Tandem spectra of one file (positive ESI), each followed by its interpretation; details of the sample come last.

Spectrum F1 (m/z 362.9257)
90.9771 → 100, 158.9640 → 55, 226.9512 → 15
Likely salt cluster ion: C5H5O10Na6+. (p = 0.94). It comes off at 10.5 min.

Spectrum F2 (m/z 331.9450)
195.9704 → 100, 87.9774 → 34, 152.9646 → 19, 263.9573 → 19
Reads as inorganic or metal-containing ion. (p = 0.80). It comes off at 10.5 min.

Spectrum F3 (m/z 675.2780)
675.2787 → 100 <C37H40N4NaO7+ precursor>, 338.3401 → 28, 643.2542 → 26 <C36H36N4NaO6+ loss of CH4O>, 587.2626 → 25 <C34H36N4NaO4+ loss of C3H4O3>, 584.2404 → 18, 565.2795 → 14, 588.2714 → 11, 615.2559 → 11, 647.2843 → 10 <C36H40N4NaO6+ loss of CO>, 572.2411 → 9, 583.2267 → 8, 601.2434 → 8, 95.0865 → 7 <C7H11+>, 441.1298 → 7 <C23H20N3NaO5+•>, 81.0705 → 7 <C6H9+>, 310.6731 → 7, 215.8105 → 7, 587.1245 → 7
Ion C37H40N4NaO7+, likely [M+Na]+ of C37H40N4O7; structure open. (p = 0.78). It comes off at 10.6 min.
Chance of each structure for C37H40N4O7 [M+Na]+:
C=Cc1c(C)c2cc3nc(c4c5nc(cc6[nH]c(cc1[nH]2)c(C)c6CC)C(C)=C5C(=O)OC4(OC)C(=O)OC)C(CCC(=O)OC)C3C, p=0.17
C=CC1=C(C)C2=NC1=CC1=NC(=C(CC)C1=CO)C=C1N=C(C(CC(=O)OC)=C3NC(=C2)C(C)C3CCC(=O)OC)C(C(=O)OC)=C1C, p=0.05
C=Cc1c(C)c2cc3nc(c(C(=O)C(=O)OC)c4nc(cc5[nH]c(cc1[nH]2)c(C)c5CC)C(C)=C4C(=O)OC)C(CCC(=O)OC)C3C (in silico), p=0.04
other, p=0.74

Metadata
Organism or sample type: Stachytarpheta cayennensis
Instrument: Q Exactive
Preparation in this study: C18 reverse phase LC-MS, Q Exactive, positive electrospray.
This injection: extract: methanol-water (4:1); method: C18 reverse phase, positive mode, Q Exactive; material: plant; latitude and longitude as deposited: 21.63 N, 158.05 W
Dataset: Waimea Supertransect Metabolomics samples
